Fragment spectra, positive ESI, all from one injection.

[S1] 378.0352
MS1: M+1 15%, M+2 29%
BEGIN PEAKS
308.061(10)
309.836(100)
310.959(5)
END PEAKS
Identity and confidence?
Likely inorganic or metal-containing ion. A better scan would help confirm this. (p = 0.78). tR 9.8 min. CE 35.

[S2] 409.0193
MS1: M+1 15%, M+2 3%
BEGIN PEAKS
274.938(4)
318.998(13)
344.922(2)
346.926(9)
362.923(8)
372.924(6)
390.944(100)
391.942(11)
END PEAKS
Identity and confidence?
Likely inorganic or metal-containing ion. A better scan would help confirm this. (p = 0.78). tR 9.9 min. CE 35.

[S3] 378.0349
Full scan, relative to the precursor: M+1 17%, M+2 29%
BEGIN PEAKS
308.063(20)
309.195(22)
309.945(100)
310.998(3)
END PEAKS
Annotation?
Likely inorganic or metal-containing ion. A better scan would help confirm this. (p = 0.78). tR 9.9 min. CE 35.

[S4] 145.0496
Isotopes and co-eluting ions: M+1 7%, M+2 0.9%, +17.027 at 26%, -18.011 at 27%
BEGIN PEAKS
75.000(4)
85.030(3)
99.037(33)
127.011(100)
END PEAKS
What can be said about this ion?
Best ion formula, uncertain: C6H9O4+. A better scan would help confirm this. Much of the strong signal is not assigned to this ion. tR 9.9 min. CE 35.

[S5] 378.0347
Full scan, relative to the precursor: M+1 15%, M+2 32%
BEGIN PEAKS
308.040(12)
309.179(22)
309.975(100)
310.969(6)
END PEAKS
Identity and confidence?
Likely inorganic or metal-containing ion. A better scan would help confirm this. (p = 0.78). tR 9.9 min. CE 35.

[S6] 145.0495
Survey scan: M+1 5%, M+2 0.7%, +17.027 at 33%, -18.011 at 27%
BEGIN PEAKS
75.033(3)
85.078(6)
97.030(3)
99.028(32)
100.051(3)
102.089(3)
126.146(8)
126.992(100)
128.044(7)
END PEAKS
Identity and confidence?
Best ion formula, uncertain: C6H9O4+. A better scan would help confirm this. Much of the strong signal is not assigned to this ion. tR 9.9 min. CE 35.

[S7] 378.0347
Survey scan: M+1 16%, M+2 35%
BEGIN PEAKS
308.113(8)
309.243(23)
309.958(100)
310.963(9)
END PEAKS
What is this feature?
Likely inorganic or metal-containing ion. (p = 0.80). tR 9.9 min. CE 35.

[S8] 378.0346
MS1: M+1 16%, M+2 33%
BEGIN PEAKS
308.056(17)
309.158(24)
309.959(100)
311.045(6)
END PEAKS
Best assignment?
Likely inorganic or metal-containing ion. A better scan would help confirm this. (p = 0.78). tR 10.0 min. CE 35.

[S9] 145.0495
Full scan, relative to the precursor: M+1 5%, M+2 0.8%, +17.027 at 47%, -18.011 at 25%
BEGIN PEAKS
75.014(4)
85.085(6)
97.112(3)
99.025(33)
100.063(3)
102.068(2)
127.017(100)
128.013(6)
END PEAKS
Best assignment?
Best ion formula, uncertain: C6H9O4+. A better scan would help confirm this. Much of the strong signal is not assigned to this ion. tR 10.0 min. CE 35.

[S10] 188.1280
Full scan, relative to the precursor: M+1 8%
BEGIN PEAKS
142.086(100) <C7H12NO2+ (loss of C2H6O)>
146.048(8)
170.124(49)
END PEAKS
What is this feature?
Best ion formula, uncertain: C9H18NO3+. (p = 0.65). tR 10.0 min. CE 35.

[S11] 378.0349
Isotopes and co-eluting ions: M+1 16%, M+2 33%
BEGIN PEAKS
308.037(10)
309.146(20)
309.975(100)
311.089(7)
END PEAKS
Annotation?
Likely inorganic or metal-containing ion. A better scan would help confirm this. (p = 0.78). tR 10.0 min. CE 35.

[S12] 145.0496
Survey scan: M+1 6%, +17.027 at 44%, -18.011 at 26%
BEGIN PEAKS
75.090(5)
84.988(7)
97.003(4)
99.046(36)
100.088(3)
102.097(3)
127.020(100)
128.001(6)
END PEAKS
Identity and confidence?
Best ion formula, uncertain: C6H9O4+. Much of the strong signal is not assigned to this ion. tR 10.0 min. CE 35.

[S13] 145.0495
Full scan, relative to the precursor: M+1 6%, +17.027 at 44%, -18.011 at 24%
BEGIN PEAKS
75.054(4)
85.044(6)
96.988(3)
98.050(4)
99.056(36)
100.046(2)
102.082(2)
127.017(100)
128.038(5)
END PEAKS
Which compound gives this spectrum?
Best ion formula, uncertain: C6H9O4+. A better scan would help confirm this. Much of the strong signal is not assigned to this ion. tR 10.0 min. CE 35.

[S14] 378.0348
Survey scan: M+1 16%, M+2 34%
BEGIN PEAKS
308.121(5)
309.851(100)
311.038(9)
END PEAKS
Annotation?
Likely inorganic or metal-containing ion. A better scan would help confirm this. (p = 0.78). tR 10.1 min. CE 35.

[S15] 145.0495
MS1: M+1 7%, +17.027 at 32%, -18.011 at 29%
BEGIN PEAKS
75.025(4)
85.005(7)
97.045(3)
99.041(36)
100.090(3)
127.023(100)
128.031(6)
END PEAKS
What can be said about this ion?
Best ion formula, uncertain: C6H9O4+. Much of the strong signal is not assigned to this ion. tR 10.1 min. CE 35.

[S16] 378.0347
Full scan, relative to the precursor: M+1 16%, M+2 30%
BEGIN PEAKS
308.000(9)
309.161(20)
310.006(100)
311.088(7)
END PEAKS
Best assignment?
Likely inorganic or metal-containing ion. A better scan would help confirm this. (p = 0.78). tR 10.1 min. CE 35.

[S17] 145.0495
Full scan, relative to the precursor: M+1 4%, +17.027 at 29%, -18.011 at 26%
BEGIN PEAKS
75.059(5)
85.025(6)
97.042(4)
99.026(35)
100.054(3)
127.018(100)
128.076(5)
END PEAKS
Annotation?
Best ion formula, uncertain: C6H9O4+. A better scan would help confirm this. Much of the strong signal is not assigned to this ion. tR 10.1 min. CE 35.

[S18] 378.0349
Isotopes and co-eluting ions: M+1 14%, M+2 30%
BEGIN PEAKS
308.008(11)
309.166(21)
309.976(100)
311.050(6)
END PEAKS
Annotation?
Likely inorganic or metal-containing ion. (p = 0.80). tR 10.1 min. CE 35.

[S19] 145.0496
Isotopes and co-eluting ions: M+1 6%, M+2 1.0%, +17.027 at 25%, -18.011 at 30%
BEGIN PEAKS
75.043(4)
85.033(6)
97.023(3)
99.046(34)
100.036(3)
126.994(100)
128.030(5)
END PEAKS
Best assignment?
Best ion formula, uncertain: C6H9O4+. Much of the strong signal is not assigned to this ion. tR 10.1 min. CE 35.

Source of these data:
Listed for the study as a whole: Jatropha curcas, blank sample
MS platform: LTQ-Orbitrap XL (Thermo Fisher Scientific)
Sample: dev stage: stage 2; isolate: KDRI2022_SE15_JC0002; organism: Jatropha curcas; tissue: fruit
Project: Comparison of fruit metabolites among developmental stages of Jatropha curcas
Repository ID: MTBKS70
